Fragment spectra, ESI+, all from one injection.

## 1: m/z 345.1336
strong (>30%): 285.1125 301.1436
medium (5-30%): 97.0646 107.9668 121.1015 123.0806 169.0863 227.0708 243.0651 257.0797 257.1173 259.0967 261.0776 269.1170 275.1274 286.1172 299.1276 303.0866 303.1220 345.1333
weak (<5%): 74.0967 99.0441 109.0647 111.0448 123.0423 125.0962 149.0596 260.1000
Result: Ion C19H21O6+, likely [M+H]+ of C19H20O6; structure open. Estimated probability 0.87. Elutes at 299 s.
Peaks:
  345.1333 C19H21O6+ (precursor)
  303.0866 C16H15O6+ (loss of C3H6)
  301.1436 C18H21O4+ (loss of CO2)
  299.1276 C18H19O4+ (loss of CH2O2)
  285.1125 C17H17O4+ (loss of C2H4O2)
  269.1170 C17H17O3+ (loss of C2H4O3)
  259.0967 C15H15O4+ (loss of C4H6O2)
  257.1173 C16H17O3+ (loss of C3H4O3)
  243.0651 C14H11O4+
  227.0708 C14H11O3+
  169.0863 C9H13O3+
  125.0962 C8H13O+
  121.1015 C9H13+
  111.0448 C6H7O2+
  109.0647 C7H9O+
  99.0441 C5H7O2+
  97.0646 C6H9O+

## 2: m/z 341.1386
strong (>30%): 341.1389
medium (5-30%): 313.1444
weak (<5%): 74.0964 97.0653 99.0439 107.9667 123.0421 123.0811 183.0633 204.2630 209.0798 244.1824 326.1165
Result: Ion formula probably C20H21O5+. Estimated probability 0.62. Elutes at 386 s.
Structure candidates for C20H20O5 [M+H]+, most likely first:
  Garveatin E, CCC1=C(C)C(=O)c2cc3c(c(O)c2C1=O)C(=O)C(C)=C(O)C3(C)C: 9%
  CC1=C(C)C2=CC(=O)c3c(O)c4c(c(O)c3C2(C)CC1=O)OCC4C: 5%
  CC1=C(C=O)CCC2(C)C1=CC(=O)c1c(O)c3c(c(O)c12)OC(C)C3: 3%
  COC1=C(C)C(=O)C(C)(C)C(=O)C1=C1C=Cc2c(OC)cccc2O1: 3%
  CC1=C(C=O)CCC2(C)C1=CC(=O)c1c(O)c3c(c(O)c12)OCC3C: 3%
  none of these: 77%
Peaks:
  341.1389 C20H21O5+ (precursor)
  326.1165 C19H18O5+•
  313.1444 C19H21O4+ (loss of CO)
  99.0439 C5H7O2+
  97.0653 C6H9O+

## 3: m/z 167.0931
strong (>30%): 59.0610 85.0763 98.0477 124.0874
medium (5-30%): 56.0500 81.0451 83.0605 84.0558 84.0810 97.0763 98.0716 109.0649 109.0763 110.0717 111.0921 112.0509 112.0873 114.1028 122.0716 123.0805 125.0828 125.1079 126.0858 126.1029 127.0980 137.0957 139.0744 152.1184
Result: Ion C7H11N4O+, likely [M+H]+ of C7H10N4O; structure open. Class: Organonitrogen compounds. A better scan would help confirm this. Estimated probability 0.89. Elutes at 571 s.
Structure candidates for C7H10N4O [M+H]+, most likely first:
  CC(=O)Nc1nc(C)nc(C)n1 (in silico): 6%
  CC(=O)Nc1nnc(C)c(C)n1 (in silico): 5%
  N-[6-(methylamino)pyrimidin-4-yl]acetamide, CNc1cc(NC(C)=O)ncn1: 4%
  none of these: 85%
Peaks:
  139.0744 C6H9N3O+•
  125.0828 C5H9N4+ (loss of C2H2O)
  124.0874 C6H10N3+ (loss of HNCO)
  122.0716 C6H8N3+ (loss of CH3NO)
  112.0873 C5H10N3+ (loss of C2HNO)
  112.0509 C4H6N3O+ (loss of C3H5N)
  111.0921 C6H11N2+ (loss of CN2O)
  110.0717 C5H8N3+ (loss of C2H3NO)
  109.0763 C6H9N2+ (loss of CH2N2O)
  98.0716 C4H8N3+ (loss of C3H3NO)
  97.0763 C5H9N2+ (loss of C2H2N2O)
  85.0763 C4H9N2+ (loss of C3H2N2O)
  84.0810 C5H10N+ (loss of C2HN3O)
  84.0558 C3H6N3+ (loss of C4H5NO)
  83.0605 C4H7N2+ (loss of C3H4N2O)
  81.0451 C4H5N2+ (loss of C3H6N2O)
  59.0610 C2H7N2+
  56.0500 C3H6N+

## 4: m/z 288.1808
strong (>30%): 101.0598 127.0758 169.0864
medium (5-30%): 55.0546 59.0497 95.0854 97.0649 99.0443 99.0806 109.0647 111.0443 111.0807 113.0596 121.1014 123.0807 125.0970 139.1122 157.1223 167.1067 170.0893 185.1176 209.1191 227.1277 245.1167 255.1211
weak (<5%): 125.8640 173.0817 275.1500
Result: Ion C14H26NO5+, likely [M+NH4]+ of C14H22O5; structure open. Estimated probability 0.76. Elutes at 333 s.
Peaks:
  227.1277 C12H19O4+ (loss of C2H7NO)
  185.1176 C10H17O3+
  173.0817 C8H13O4+
  169.0864 C9H13O3+
  167.1067 C10H15O2+
  157.1223 C9H17O2+
  139.1122 C9H15O+
  127.0758 C7H11O2+
  125.0970 C8H13O+
  121.1014 C9H13+
  113.0596 C6H9O2+
  111.0807 C7H11O+
  111.0443 C6H7O2+
  109.0647 C7H9O+
  101.0598 C5H9O2+
  99.0806 C6H11O+
  99.0443 C5H7O2+
  97.0649 C6H9O+
  95.0854 C7H11+
  59.0497 C3H7O+
  55.0546 C4H7+

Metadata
Organism or sample type: Homo sapiens
Acquired on: Q Exactive
Treatment: peroxymonosulfate bleaching
Material: tooth crown (enamel and dentin)
Method: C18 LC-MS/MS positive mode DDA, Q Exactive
Data set: phase 3 300 human teeth samples
Tags: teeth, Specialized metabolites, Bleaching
